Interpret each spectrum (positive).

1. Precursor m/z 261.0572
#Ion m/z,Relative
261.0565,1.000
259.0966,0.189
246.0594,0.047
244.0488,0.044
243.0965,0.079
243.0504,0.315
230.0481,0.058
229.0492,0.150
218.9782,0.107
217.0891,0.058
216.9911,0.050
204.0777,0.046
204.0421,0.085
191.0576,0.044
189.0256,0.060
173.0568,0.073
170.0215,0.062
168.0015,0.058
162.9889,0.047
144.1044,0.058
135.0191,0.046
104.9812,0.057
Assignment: Tentative composition C8H14NaO8+. This ion alone may not settle the call. Retention 0.3 min.

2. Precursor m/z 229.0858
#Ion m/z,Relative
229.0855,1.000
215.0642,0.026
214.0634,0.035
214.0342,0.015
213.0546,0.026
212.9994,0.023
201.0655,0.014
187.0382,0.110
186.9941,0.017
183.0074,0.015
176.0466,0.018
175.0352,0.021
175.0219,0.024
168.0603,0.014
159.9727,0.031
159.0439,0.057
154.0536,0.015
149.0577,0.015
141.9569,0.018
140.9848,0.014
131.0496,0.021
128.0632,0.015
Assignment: Composition C14H13O3+; not identified further. Retention 0.4 min.

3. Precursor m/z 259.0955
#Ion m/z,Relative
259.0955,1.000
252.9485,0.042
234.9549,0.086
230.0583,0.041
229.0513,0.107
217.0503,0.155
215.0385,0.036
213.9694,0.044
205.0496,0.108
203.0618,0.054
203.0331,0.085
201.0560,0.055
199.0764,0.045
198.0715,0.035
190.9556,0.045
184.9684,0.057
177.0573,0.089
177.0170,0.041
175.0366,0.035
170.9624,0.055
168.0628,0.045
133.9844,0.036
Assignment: Tentative composition C15H15O4+. Retention 0.4 min.

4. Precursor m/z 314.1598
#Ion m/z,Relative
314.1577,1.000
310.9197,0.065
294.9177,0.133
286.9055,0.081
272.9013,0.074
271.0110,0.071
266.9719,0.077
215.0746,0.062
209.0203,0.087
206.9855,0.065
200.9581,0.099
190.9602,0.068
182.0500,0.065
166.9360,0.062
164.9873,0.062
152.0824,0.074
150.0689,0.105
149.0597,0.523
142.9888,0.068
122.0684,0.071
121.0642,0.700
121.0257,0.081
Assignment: Tentative composition C15H24NO6+. A better scan would help confirm this. Retention 0.4 min.
Peaks: 121.0642 C8H9O+; 149.0597 C9H9O2+; 314.1577 precursor

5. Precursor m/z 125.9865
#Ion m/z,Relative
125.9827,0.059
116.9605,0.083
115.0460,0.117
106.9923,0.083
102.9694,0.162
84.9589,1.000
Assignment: Likely calcium adduct ion: CaC3H4NO2+. A better scan would help confirm this. Retention 0.4 min.

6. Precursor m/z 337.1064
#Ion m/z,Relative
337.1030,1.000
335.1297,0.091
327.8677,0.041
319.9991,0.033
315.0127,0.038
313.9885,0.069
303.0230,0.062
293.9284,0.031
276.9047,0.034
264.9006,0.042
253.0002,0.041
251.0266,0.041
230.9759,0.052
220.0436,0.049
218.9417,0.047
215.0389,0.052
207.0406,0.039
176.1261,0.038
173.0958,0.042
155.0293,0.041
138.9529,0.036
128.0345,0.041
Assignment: Tentative composition C16H21N2O2S2+. A better scan would help confirm this. Retention 0.4 min.

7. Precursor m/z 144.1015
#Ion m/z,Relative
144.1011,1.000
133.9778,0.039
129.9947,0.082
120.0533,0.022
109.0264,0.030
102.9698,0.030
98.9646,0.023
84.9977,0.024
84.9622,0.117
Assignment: Tentative composition C7H14NO2+. Retention 0.5 min.

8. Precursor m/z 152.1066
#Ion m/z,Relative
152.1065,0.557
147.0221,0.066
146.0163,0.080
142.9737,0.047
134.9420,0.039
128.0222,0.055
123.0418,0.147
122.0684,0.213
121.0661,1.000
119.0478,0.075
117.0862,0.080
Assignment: Composition C9H14NO+; not identified further. A better scan would help confirm this. Retention 0.6 min.
Peaks: 121.0661 C8H9O+ (loss of CH5N); 152.1065 precursor

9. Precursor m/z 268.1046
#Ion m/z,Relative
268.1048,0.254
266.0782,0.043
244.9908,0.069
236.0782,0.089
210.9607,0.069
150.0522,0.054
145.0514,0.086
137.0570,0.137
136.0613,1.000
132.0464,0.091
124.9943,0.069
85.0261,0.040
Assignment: Ion C10H14N5O4+, likely [M+H]+ of C10H13N5O4; structure open. Retention 0.6 min.
Ranked candidates for C10H13N5O4 [M+H]+: Adenosine, Nc1ncnc2c1ncn2C1OC(CO)C(O)C1O: 37%; 2-(6-aminopurin-9-yl)-5-methoxyoxolane-3,4-diol, COC1OC(n2cnc3c(N)ncnc32)C(O)C1O: 6%; 2-(hydroxymethyl)-5-(2-imino-1H-purin-9-yl)oxolane-3,4-diol, N=c1nc2c(c[nH]1)ncn2C1OC(CO)C(O)C1O: 5%; something else: 52%
Peaks: 136.0613 C5H6N5+; 137.0570 C3H9N2O4+; 145.0514 C7H5N4+; 150.0522 C3H8N3O4+; 236.0782 C9H10N5O3+ (loss of CH4O); 268.1048 precursor

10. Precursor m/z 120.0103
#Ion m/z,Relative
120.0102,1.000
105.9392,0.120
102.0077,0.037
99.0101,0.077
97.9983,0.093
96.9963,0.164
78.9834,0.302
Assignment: Composition C3H6NO2S+; not identified further. A better scan would help confirm this. Retention 0.6 min.

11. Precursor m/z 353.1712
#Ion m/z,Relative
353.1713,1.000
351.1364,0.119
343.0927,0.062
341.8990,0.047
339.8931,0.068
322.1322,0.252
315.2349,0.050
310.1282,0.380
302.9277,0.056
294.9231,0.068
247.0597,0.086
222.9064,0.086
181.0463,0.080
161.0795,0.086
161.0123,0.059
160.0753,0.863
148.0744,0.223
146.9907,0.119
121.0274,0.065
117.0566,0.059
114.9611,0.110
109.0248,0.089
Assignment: Tentatively CNCCc1c[nH]c2ccc(OC3OC(CO)C(O)C(O)C3O)cc12 or a related isomer (C17H24N2O6, [M+H]+). A better scan would help confirm this. Retention 0.6 min.
Ranked candidates for C17H24N2O6 [M+H]+: CNCCc1c[nH]c2ccc(OC3OC(CO)C(O)C(O)C3O)cc12: 58%; CNCCc1c[nH]c2cc(OC3OC(CO)C(O)C(O)C3O)ccc12 (in silico): 3%; something else: 39%
Peaks: 121.0274 C7H5O2+; 148.0744 C9H10NO+; 160.0753 C10H10NO+; 181.0463 C4H9N2O6+; 310.1282 C15H20NO6+ (loss of C2H5N); 353.1713 precursor

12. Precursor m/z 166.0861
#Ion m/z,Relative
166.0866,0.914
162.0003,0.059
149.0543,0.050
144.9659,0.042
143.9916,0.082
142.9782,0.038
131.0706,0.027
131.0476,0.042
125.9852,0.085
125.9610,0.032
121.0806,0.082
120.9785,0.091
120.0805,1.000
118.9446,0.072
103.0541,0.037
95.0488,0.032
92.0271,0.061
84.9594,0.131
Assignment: [M+H]+ of C9H11NO2, probably Phenylalanine, NC(Cc1ccccc1)C(=O)O. A better scan would help confirm this. Retention 0.7 min.
Ranked candidates for C9H11NO2 [M+H]+: Phenylalanine, NC(Cc1ccccc1)C(=O)O: 75%; something else: 25%
Peaks: 120.0805 C8H10N+ phenylalanine immonium; 131.0476 C9H7O+ (loss of H2O + NH3); 166.0866 precursor

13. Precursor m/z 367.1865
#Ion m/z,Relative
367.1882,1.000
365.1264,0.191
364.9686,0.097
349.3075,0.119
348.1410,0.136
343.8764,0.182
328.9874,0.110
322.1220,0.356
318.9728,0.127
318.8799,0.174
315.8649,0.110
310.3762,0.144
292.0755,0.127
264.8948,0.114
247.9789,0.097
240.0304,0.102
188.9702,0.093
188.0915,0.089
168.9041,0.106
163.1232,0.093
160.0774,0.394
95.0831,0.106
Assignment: Composition C18H27N2O6+; not identified further. A better scan would help confirm this. Much of the strong signal is not assigned to this ion. Retention 0.7 min.

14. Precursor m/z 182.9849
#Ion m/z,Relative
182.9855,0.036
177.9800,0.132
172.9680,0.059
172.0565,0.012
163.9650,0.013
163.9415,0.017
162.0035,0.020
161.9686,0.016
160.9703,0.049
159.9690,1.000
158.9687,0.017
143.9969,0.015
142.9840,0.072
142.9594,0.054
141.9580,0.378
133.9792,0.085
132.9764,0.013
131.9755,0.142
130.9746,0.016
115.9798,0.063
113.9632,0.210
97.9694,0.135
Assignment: Likely inorganic or metal-containing ion. Retention 0.8 min.

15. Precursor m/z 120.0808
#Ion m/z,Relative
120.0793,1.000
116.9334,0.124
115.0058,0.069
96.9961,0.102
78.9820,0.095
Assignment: Tentative composition C8H10N+. Retention 0.8 min.

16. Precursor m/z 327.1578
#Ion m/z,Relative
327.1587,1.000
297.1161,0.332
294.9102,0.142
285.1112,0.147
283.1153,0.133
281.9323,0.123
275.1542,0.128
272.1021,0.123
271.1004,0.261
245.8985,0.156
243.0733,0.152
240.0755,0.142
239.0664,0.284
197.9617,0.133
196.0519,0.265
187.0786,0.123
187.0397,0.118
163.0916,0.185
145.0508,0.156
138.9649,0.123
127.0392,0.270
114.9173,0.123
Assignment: Composition C20H23O4+; not identified further. A better scan would help confirm this. Much of the strong signal is not assigned to this ion. Retention 0.9 min.

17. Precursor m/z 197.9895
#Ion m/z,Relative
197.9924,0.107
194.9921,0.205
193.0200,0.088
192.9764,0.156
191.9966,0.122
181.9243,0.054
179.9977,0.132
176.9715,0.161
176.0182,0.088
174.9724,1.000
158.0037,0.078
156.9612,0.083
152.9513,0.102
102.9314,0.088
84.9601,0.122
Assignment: Likely inorganic or metal-containing ion. A better scan would help confirm this. Retention 0.9 min.

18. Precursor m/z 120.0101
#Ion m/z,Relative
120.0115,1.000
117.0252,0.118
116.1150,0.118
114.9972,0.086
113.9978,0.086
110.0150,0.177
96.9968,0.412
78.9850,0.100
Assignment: Tentative composition C3H6NO2S+. A better scan would help confirm this. Retention 0.9 min.

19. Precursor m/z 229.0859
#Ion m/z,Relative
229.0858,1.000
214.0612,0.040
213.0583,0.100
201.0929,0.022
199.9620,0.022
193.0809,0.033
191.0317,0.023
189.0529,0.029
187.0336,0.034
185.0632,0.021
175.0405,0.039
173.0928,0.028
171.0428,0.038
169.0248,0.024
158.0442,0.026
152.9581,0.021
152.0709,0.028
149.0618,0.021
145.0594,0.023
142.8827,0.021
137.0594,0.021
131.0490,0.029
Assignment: Tentative composition C14H13O3+. Retention 0.9 min.

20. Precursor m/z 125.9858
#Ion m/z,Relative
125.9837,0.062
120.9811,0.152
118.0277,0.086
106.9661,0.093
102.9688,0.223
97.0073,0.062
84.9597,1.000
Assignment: Likely calcium adduct ion: CaC3H4NO2+. A better scan would help confirm this. Retention 0.9 min.

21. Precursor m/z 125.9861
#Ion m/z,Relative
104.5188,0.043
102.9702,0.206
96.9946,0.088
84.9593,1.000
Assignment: Likely iron adduct ion: FeC3H6N2+. A better scan would help confirm this. Retention 1.0 min.

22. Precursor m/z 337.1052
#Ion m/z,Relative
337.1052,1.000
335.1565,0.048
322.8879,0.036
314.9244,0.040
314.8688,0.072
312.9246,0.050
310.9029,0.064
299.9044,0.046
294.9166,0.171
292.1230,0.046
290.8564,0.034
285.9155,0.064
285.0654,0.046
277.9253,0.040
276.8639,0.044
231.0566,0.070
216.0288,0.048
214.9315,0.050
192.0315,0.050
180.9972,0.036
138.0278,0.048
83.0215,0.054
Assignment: Tentative composition C18H18NaO5+. This ion alone may not settle the call. Retention 1.0 min.

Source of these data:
Source: Citrus sinensis
Instrument: maXis 4G
Preparation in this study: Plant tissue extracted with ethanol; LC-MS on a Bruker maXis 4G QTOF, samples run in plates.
Material: Leaf
Health: Sick
Strain: Parson Brown
Hlb disease rating: 4
Genotype: rootstock: Sour Orange
Study: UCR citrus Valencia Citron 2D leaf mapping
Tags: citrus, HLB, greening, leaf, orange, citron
